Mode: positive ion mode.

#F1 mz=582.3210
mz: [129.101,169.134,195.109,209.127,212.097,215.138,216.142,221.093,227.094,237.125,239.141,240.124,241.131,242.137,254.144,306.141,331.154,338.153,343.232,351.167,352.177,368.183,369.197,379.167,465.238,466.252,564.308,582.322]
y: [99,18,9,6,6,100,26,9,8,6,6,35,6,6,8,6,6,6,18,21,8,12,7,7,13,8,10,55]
Neutral losses: H2O to 564.308. Tentative composition C26H44N7O8+. This scan alone may not settle the call. Retention 108 s.
Candidates for C26H43N7O8 [M+H]+, with the chance of each: CC(C)C(NC(=O)C1CCCN1C(=O)C(CCCCN)NC(=O)C(CCC(N)=O)NC(=O)C1CCC(=O)N1)C(=O)O (in silico) (0.11); other (0.89)

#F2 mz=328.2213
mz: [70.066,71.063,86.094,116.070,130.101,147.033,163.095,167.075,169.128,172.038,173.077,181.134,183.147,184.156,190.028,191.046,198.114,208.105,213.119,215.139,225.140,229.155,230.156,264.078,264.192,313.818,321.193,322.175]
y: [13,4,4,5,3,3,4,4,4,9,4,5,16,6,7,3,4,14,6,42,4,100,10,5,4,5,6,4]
Peaks explained: 229.155 C11H21N2O3+, 215.139 C10H19N2O3+, 183.147 C10H19N2O+, 181.134 C10H17N2O+, 172.038 C10H6NO2+, 70.066 C4H8N+. Tentative composition C16H30N3O4+. Retention 133 s.
Candidates for C16H29N3O4 [M+H]+, with the chance of each: Diprotin B, CC(C)CC(NC(=O)C1CCCN1C(=O)C(N)C(C)C)C(=O)O (0.15); Ile-Pro-Val, CCC(C)C(N)C(=O)N1CCCC1C(=O)NC(C(=O)O)C(C)C (0.13); CCC(C)C(NC(=O)C1CCCN1C(=O)C(N)C(C)C)C(=O)O (0.12); other (0.60)

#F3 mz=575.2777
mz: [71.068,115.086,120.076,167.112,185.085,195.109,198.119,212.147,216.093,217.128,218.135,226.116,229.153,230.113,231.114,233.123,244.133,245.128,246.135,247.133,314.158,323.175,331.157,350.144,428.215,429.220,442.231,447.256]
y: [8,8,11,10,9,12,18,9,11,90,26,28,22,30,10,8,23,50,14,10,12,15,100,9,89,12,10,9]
Likely NC(=O)CCC(NC(=O)C1CCCN1C(=O)C1CCCN1C(=O)C(N)Cc1ccccc1)C(=O)NC(CO)C(=O)O or a close isomer (C27H38N6O8, [M+H]+). Likely class: Polypeptides. Retention 127 s.
Candidates for C27H38N6O8 [M+H]+, with the chance of each: NC(=O)CCC(NC(=O)C1CCCN1C(=O)C1CCCN1C(=O)C(N)Cc1ccccc1)C(=O)NC(CO)C(=O)O (0.73); other (0.27)

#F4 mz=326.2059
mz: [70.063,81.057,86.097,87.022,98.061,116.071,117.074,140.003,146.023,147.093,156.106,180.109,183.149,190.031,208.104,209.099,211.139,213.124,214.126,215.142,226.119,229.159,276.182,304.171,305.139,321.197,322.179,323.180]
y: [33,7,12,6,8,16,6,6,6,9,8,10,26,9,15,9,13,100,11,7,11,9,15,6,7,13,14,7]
Main product ions: 213.124 C10H17N2O3+, 183.149 C10H19N2O+. Ion C16H28N3O4+, likely [M+H]+ of C16H27N3O4; structure open. Retention 126 s.
Candidates for C16H27N3O4 [M+H]+, with the chance of each: Ile-Pro-Pro, CCC(C)C(N)C(=O)N1CCCC1C(=O)N1CCCC1C(=O)O (0.31); Leu-Pro-Pro, CC(C)CC(N)C(=O)N1CCCC1C(=O)N1CCCC1C(=O)O (0.29); Pro-Ile-Pro, CCC(C)C(NC(=O)C1CCCN1)C(=O)N1CCCC1C(=O)O (0.07); other (0.33)

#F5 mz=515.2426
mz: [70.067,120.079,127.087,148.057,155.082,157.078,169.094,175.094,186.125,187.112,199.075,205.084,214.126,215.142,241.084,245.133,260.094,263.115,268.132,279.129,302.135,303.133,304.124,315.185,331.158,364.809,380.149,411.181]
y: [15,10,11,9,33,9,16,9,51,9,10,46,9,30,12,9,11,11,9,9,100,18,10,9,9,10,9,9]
Ion C21H35N6O9+, likely [M+H]+ of C21H34N6O9; structure open. Likely class: Carboxylic acids and derivatives. This scan alone may not settle the call. Retention 110 s.
Candidates for C21H34N6O9 [M+H]+, with the chance of each: CC(C)C(NC(=O)C(N)CC(N)=O)C(=O)N1CCCC1C(=O)NCC(=O)NC(CCC(=O)O)C(=O)O (in silico) (0.17); other (0.83)

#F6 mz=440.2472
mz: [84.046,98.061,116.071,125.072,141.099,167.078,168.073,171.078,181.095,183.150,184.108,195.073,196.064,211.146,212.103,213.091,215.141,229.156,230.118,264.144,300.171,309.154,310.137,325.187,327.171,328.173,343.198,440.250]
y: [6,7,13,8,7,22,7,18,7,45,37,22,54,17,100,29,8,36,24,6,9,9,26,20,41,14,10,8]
Ion C20H34N5O6+, likely [M+H]+ of C20H33N5O6; structure open. This scan alone may not settle the call. Retention 124 s.

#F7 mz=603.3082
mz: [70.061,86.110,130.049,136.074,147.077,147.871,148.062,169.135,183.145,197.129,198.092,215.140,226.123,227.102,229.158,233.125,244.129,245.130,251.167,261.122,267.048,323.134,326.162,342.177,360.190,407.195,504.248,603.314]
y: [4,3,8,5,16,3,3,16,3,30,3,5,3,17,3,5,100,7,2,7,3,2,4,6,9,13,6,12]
Fragment formulas: 504.248 C24H34N5O7+, 244.129 C10H18N3O4+, 197.129 C10H17N2O2+, 169.135 C9H17N2O+, 147.077 C5H11N2O3+, 130.049 C5H8NO3+. Likely CC(C)C(N)C(=O)N1CCCC1C(=O)NC(Cc1ccc(O)cc1)C(=O)N1CCCC1C(=O)NC(CCC(N)=O)C(=O)O or a close isomer (C29H42N6O8, [M+H]+). Likely class: Polypeptides. Retention 125 s.
Candidates for C29H42N6O8 [M+H]+, with the chance of each: CC(C)C(N)C(=O)N1CCCC1C(=O)NC(Cc1ccc(O)cc1)C(=O)N1CCCC1C(=O)NC(CCC(N)=O)C(=O)O (0.76); other (0.24)

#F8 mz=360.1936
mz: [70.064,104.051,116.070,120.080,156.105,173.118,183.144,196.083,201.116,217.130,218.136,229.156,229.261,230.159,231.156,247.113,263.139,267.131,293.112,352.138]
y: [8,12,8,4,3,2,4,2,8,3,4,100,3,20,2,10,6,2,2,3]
Fragment formulas: 229.156 C11H21N2O3+, 104.051 C7H6N+, 70.064 C4H8N+. Ion C16H30N3O4S+, likely [M+H]+ of C16H29N3O4S; structure open. Retention 139 s.
Candidates for C16H29N3O4S [M+H]+, with the chance of each: Met-Pro-Ile, CCC(C)C(NC(=O)C1CCCN1C(=O)C(N)CCSC)C(=O)O (0.26); Met-Pro-Leu, CSCCC(N)C(=O)N1CCCC1C(=O)NC(CC(C)C)C(=O)O (0.21); other (0.53)

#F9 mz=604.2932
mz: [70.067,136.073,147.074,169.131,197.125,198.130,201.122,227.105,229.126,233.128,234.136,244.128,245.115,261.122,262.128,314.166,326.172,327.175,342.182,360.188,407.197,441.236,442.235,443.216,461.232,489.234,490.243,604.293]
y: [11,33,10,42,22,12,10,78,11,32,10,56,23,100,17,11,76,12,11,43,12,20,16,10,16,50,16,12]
Neutral losses: C6H10O5 to 442.235. Fragments: 489.234 C24H33N4O7+, 227.105 C15H15O2+. Likely beta-casochemotide-1, CC(C)C(NC(=O)C1CCCN1C(=O)C(N)Cc1ccc(O)cc1)C(=O)NC(CCC(=O)O)C(=O)N1CCCC1C(=O)O or a close isomer (C29H41N5O9, [M+H]+). Likely class: Polypeptides. Retention 135 s.
Candidates for C29H41N5O9 [M+H]+, with the chance of each: beta-casochemotide-1, CC(C)C(NC(=O)C1CCCN1C(=O)C(N)Cc1ccc(O)cc1)C(=O)NC(CCC(=O)O)C(=O)N1CCCC1C(=O)O (0.73); other (0.27)

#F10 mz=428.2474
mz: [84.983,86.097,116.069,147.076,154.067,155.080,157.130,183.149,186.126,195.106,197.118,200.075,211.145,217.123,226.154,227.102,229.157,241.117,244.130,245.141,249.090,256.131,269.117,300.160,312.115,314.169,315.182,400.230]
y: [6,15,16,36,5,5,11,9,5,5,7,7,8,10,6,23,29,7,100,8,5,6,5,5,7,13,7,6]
Ion C19H34N5O6+, likely [M+H]+ of C19H33N5O6; structure open. This scan alone may not settle the call. Retention 114 s.
Candidates for C19H33N5O6 [M+H]+, with the chance of each: CCC(C)C(NC(=O)C(C)N)C(=O)N1CCCC1C(=O)NC(CCC(N)=O)C(=O)O (in silico) (0.09); CC(C)CC(NC(=O)C(C)N)C(=O)N1CCCC1C(=O)NC(CCC(N)=O)C(=O)O (in silico) (0.06); other (0.85)

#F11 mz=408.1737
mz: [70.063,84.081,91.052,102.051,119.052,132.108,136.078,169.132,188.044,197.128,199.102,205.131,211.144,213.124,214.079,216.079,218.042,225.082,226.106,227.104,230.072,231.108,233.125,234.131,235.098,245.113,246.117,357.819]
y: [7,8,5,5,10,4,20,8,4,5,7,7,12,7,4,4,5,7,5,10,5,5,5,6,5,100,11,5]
Tentative composition C19H26N3O7+. Retention 110 s.
Candidates for C19H25N3O7 [M+H]+, with the chance of each: Tyr-Pro-Glu, NC(Cc1ccc(O)cc1)C(=O)N1CCCC1C(=O)NC(CCC(=O)O)C(=O)O (0.31); other (0.69)

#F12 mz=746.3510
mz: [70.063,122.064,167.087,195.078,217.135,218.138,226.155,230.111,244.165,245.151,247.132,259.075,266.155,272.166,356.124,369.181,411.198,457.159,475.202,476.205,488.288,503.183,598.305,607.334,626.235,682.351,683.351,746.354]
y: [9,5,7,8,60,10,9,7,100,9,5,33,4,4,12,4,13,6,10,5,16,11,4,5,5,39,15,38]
Fragment formulas: 244.165 C11H22N3O3+, 226.155 C11H20N3O2+, 122.064 C4H12NOS+, 70.063 C4H8N+. Ion C35H52N7O9S+, likely [M+H]+ of C35H51N7O9S; structure open. Likely class: Polypeptides. Retention 140 s.
Candidates for C35H51N7O9S [M+H]+, with the chance of each: CS(=O)CCC(NC(=O)C1CCC(=O)N1)C(=O)N1CCCC1C(=O)NC(Cc1ccccc1)C(=O)N1CCCC1C(=O)NC(CCCCN)C(=O)O (in silico) (0.19); other (0.81)

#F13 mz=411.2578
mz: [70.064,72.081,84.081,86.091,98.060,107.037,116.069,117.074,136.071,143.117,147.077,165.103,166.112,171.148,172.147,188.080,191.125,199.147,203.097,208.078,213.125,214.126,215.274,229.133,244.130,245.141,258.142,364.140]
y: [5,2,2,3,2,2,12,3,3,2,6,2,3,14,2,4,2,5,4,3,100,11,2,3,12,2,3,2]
Ion C20H35N4O5+, likely [M+H]+ of C20H34N4O5; structure open. This scan alone may not settle the call. Retention 118 s.
Candidates for C20H34N4O5 [M+H]+, with the chance of each: CC(C)C(N)C(=O)NC(C(=O)N1CCCC1C(=O)N1CCCC1C(=O)O)C(C)C (0.49); other (0.51)

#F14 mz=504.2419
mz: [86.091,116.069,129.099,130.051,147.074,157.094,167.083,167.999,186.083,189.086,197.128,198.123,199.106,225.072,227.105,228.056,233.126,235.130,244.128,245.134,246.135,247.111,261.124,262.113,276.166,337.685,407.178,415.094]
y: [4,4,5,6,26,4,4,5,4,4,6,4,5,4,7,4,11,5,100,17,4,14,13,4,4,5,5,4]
Ion C24H34N5O7+, likely [M+H]+ of C24H33N5O7; structure open. This scan alone may not settle the call. Retention 110 s.
Candidates for C24H33N5O7 [M+H]+, with the chance of each: NC(=O)CCC(NC(=O)C1CCCN1C(=O)C(Cc1ccc(O)cc1)NC(=O)C1CCCN1)C(=O)O (in silico) (0.15); other (0.85)

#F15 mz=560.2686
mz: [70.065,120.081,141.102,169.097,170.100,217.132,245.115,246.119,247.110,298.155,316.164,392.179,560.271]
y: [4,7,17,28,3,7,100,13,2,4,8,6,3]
Assigned ions: 217.132 C13H17N2O+, 169.097 C8H13N2O2+, 141.102 C7H13N2O+, 120.081 C8H10N+. Likely CC(N)C(=O)N1CCCC1C(=O)NC(Cc1ccccc1)C(=O)N1CCCC1C(=O)NC(CCC(=O)O)C(=O)O or a close isomer (C27H37N5O8, [M+H]+). Retention 143 s.
Candidates for C27H37N5O8 [M+H]+, with the chance of each: CC(N)C(=O)N1CCCC1C(=O)NC(Cc1ccccc1)C(=O)N1CCCC1C(=O)NC(CCC(=O)O)C(=O)O (0.78); other (0.22)

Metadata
Organism or sample type: Pseudomonas aeruginosa
Mass spectrometer: microTOF LC
Strain: PA14
Extract: ethyl acetate/methanol
Genotype: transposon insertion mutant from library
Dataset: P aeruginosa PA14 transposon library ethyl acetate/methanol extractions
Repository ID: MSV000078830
